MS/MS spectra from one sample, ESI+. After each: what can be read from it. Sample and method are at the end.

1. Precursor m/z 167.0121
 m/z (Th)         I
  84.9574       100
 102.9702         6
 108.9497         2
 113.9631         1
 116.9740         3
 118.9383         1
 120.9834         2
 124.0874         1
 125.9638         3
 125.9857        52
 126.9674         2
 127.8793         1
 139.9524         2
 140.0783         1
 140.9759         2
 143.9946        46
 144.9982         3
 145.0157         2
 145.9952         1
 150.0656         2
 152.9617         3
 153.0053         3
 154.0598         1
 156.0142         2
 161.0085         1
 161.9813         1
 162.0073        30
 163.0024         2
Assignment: Likely inorganic or metal-containing ion. Confidence 0.80. Eluted at 887 s.

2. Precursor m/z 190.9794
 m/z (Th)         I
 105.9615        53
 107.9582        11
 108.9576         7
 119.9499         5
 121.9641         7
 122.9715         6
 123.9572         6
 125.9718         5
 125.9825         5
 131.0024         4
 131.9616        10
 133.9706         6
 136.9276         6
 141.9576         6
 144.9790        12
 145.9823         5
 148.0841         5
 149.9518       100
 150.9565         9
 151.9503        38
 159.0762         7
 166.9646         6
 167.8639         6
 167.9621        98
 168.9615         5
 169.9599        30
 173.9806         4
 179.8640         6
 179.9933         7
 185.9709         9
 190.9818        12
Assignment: Likely inorganic or metal-containing ion. Confidence 0.80. Eluted at 887 s.

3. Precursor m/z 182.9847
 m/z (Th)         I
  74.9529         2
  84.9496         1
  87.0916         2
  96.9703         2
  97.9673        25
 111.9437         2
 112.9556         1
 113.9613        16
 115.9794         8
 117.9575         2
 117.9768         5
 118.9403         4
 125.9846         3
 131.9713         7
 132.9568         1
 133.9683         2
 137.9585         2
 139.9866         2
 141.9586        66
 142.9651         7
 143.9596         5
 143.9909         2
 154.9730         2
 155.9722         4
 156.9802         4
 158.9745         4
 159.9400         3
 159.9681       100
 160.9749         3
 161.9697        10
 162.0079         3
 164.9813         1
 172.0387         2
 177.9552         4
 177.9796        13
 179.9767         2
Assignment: Likely inorganic or metal-containing ion. Confidence 0.80. Eluted at 887 s.

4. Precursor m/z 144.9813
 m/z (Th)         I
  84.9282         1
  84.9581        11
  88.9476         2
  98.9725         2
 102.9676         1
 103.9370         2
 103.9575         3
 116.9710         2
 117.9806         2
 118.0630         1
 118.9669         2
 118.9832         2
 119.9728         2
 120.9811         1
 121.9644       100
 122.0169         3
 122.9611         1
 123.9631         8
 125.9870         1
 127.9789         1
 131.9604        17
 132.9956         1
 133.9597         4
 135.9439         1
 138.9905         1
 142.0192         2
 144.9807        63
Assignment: Likely inorganic or metal-containing ion. Confidence 0.80. Eluted at 887 s.

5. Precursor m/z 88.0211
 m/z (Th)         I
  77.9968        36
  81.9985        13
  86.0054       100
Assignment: Composition C3H6NS+; not identified further. A better scan would help confirm this. Eluted at 888 s.

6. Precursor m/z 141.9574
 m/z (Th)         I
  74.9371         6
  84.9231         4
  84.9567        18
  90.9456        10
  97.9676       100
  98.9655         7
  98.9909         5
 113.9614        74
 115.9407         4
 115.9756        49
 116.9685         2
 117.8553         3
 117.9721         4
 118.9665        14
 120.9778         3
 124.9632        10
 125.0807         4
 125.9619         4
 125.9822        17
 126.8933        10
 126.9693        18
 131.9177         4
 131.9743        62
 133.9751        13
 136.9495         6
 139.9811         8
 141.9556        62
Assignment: Likely inorganic or metal-containing ion. Confidence 0.80. Eluted at 888 s.

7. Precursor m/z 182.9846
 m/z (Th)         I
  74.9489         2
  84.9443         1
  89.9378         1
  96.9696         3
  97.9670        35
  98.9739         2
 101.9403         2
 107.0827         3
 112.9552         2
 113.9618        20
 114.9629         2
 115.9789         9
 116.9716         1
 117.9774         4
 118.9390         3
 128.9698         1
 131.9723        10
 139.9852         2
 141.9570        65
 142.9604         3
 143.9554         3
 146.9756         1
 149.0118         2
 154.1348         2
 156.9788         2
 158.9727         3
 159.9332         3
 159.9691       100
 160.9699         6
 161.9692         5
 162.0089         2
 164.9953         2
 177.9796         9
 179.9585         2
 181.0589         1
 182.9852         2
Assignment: Likely inorganic or metal-containing ion. Confidence 0.80. Eluted at 888 s.

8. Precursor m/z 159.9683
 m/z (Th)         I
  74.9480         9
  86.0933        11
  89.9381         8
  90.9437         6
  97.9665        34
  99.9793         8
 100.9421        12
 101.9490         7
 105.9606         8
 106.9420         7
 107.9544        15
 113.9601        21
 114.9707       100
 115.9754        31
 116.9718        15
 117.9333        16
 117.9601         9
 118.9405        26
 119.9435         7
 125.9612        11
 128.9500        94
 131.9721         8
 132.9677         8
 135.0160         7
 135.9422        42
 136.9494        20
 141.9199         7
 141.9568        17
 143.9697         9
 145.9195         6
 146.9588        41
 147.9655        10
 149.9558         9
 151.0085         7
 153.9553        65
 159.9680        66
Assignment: Likely inorganic or metal-containing ion. Confidence 0.80. Eluted at 889 s.

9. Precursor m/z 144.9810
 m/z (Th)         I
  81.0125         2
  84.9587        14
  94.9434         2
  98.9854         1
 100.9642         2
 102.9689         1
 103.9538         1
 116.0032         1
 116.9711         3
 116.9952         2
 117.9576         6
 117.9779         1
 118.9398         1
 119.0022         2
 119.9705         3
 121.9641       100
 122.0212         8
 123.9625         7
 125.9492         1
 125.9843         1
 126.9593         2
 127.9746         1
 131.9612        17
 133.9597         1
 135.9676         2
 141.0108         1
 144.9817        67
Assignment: Likely inorganic or metal-containing ion. Confidence 0.80. Eluted at 889 s.

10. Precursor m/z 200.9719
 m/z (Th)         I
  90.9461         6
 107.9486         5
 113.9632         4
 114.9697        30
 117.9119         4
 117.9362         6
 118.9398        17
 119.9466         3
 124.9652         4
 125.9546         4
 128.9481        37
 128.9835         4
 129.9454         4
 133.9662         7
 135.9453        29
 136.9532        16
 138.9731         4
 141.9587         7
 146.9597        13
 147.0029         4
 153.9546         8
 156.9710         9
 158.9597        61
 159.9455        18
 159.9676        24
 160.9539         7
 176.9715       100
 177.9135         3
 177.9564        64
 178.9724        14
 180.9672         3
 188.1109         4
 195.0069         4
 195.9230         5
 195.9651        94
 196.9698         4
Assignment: Likely inorganic or metal-containing ion. Confidence 0.80. Eluted at 889 s.

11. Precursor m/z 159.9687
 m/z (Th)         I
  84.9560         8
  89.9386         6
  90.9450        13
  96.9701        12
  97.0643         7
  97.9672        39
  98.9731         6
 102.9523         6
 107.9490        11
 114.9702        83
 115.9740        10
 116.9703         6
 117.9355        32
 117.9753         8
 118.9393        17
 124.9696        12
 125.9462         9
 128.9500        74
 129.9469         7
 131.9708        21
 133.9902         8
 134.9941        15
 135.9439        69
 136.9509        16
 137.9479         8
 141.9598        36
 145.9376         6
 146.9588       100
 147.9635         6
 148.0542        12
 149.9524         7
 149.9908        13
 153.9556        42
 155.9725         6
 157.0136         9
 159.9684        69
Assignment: Likely inorganic or metal-containing ion. Confidence 0.80. Eluted at 889 s.

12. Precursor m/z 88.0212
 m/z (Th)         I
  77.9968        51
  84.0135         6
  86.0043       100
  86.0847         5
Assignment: Composition C3H6NS+; not identified further. A better scan would help confirm this. Eluted at 890 s.

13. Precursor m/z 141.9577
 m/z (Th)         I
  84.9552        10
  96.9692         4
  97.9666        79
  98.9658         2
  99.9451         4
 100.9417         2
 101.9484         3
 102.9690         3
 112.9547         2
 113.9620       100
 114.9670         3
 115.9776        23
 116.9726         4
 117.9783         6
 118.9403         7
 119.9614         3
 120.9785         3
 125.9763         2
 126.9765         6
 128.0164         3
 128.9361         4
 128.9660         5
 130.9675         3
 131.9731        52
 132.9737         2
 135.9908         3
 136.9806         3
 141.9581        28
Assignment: Likely inorganic or metal-containing ion. Confidence 0.80. Eluted at 890 s.

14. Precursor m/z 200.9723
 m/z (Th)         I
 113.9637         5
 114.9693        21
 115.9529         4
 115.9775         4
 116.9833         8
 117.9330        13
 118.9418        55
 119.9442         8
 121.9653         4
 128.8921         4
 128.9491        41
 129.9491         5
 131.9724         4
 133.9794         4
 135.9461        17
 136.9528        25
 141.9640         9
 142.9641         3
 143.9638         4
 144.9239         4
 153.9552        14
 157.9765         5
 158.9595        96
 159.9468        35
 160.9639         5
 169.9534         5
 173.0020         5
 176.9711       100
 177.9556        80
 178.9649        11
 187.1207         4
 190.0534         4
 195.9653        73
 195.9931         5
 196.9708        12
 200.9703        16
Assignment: Likely inorganic or metal-containing ion. Confidence 0.80. Eluted at 890 s.

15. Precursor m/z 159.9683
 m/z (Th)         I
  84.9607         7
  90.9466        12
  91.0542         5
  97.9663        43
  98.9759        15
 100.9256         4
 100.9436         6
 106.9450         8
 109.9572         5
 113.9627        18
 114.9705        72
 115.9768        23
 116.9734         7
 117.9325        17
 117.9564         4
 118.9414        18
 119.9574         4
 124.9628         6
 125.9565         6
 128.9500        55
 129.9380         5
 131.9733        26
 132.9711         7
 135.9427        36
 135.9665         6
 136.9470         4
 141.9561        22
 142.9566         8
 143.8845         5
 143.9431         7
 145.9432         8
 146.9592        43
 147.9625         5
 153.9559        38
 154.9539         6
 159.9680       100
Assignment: Likely inorganic or metal-containing ion. Confidence 0.80. Eluted at 891 s.

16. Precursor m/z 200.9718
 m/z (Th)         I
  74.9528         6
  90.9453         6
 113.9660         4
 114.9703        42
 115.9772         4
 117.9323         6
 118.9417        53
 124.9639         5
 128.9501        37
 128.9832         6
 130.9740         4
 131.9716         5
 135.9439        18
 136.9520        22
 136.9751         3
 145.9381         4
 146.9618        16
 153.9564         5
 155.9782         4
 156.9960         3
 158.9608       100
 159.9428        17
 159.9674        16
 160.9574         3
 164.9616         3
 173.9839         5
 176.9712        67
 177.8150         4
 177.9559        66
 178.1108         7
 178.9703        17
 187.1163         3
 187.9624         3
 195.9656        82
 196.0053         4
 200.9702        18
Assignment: Likely inorganic or metal-containing ion. Confidence 0.80. Eluted at 891 s.

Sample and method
Source: Mus musculus
MS platform: maXis
Preparation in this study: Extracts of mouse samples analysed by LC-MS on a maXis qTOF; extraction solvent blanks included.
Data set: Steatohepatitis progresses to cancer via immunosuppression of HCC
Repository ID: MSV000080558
